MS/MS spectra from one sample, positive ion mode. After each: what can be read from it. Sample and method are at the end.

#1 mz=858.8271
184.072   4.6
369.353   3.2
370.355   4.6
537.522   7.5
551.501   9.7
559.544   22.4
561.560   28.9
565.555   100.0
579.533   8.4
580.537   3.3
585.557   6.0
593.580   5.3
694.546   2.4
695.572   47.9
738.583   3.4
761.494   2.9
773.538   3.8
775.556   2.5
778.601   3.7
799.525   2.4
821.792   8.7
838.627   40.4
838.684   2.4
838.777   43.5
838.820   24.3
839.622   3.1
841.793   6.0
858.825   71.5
Best ion formula, uncertain: C56H108NO4+. Another ion of the same compound would help confirm this. tR 11.3 min.

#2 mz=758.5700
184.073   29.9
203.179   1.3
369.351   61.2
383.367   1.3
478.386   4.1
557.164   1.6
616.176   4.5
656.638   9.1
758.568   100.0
Probably PC 34:2, C42H80NO8P, as [M+H]+. (p = 0.81). tR 11.2 min.
Assigned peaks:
184.073 C5H15NO4P+
369.351 C27H45+
758.568 C42H81NO8P+ (precursor)

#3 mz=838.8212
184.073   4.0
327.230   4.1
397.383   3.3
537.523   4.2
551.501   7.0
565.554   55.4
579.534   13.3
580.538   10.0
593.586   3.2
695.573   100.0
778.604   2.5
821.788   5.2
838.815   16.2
Composition C53H108NO5+; not identified further. tR 11.3 min.

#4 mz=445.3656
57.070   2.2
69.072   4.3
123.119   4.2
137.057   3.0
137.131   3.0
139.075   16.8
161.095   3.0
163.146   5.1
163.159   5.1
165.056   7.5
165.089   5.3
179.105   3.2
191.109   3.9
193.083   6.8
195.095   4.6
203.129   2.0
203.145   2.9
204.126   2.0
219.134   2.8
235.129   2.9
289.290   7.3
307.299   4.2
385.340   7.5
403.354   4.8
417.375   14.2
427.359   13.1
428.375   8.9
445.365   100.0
Best ion formula, uncertain: C29H49O3+. A better scan would help confirm this. tR 11.2 min.

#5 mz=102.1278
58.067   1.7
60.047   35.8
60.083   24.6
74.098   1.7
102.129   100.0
Best ion formula, uncertain: C6H16N+. Possibly formed in the source. tR 11.2 min.

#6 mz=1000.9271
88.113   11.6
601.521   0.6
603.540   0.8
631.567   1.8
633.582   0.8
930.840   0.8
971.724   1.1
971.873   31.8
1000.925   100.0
Best ion formula, uncertain: C64H122NO6+. A better scan would help confirm this. tR 11.0 min.

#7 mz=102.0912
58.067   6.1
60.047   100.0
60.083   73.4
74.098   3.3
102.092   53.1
Best ion formula, uncertain: C5H12NO+. tR 11.5 min.

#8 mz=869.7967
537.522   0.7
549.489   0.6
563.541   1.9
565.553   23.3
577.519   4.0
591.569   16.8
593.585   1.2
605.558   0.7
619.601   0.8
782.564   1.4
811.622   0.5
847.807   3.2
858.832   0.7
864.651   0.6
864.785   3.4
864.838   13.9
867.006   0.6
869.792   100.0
Best ion formula, uncertain: C55H106NaO5+. tR 11.3 min.
Assigned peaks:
565.553 C37H73O3+
593.585 C39H77O3+
869.792 C55H106NaO5+ (precursor)

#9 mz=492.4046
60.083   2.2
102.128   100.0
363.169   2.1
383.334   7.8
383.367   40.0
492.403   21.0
Tentative formulas, best first: C30H54NO4+ (59% of fragment height). If right, neutral C30H53NO4, [M+H]+. Assuming C30H54NO4+: fragments: 383.367 C28H47+, 102.128 C6H16N+. tR 11.1 min.

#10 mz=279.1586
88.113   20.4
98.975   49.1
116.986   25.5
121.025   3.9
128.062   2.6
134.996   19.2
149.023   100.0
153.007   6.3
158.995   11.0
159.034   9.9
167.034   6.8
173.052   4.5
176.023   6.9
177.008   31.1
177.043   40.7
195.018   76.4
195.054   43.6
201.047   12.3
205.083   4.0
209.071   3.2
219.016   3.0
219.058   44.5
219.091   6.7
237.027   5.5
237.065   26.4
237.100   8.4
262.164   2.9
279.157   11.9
Likely formula C16H22O4 ([M+H]+, ion C16H23O4+). Some main peaks are unassigned, so the spectrum may be mixed. tR 11.3 min.

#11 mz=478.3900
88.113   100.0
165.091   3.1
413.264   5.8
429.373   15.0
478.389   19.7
Best ion formula, uncertain: C29H52NO4+. A better scan would help confirm this. tR 11.2 min.

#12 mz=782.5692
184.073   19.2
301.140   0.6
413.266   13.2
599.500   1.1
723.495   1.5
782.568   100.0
Likely formula C44H80NO8P ([M+H]+, ion C44H81NO8P+). Class: Glycerophospholipids. (p = 0.84). tR 11.6 min.
Assigned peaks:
184.073 C5H15NO4P+
723.495 C41H72O8P+ (loss of C3H9N)
782.568 C44H81NO8P+ (precursor)

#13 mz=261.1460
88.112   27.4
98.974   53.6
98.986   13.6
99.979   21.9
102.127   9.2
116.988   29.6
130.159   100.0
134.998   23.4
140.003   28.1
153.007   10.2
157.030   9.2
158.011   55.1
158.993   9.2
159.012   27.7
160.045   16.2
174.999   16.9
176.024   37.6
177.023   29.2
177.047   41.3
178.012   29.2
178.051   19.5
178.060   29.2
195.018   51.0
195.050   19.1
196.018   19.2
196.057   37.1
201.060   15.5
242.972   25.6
Small ions: 130.159 C8H20N+, 102.127 C6H16N+, 88.112 C5H14N+. tR 11.4 min.

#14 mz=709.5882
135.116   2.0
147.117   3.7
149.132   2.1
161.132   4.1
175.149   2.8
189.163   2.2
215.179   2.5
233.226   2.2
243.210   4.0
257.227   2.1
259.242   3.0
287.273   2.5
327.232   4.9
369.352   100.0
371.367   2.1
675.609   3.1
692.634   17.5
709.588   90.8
Tentatively SE 28:1/20:4, CCC=CCC=CCC=CCC=CCCCCCCC(=O)OC1CCC2(C)C(=CCC3C2CCC2(C)C(C(C)CCC(C)C(C)C)CCC32)C1 or a related isomer (C48H78O2, [M+Na]+). Another ion of the same compound would help confirm this. (p = 0.58). tR 10.8 min.
Assigned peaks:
161.132 C12H17+
243.210 C18H27+
327.232 C22H31O2+
709.588 C48H78NaO2+ (precursor)

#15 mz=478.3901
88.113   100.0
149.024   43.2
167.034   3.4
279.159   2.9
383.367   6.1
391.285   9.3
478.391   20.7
Best ion formula, uncertain: C29H52NO4+. tR 10.9 min.

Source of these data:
Source: Mus musculus
Study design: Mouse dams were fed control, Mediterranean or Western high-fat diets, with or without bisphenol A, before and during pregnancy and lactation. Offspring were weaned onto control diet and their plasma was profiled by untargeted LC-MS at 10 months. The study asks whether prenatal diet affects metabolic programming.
Treatment: maternal Mediterranean diet plus BPA
Material: plasma
Time: 10 months
Data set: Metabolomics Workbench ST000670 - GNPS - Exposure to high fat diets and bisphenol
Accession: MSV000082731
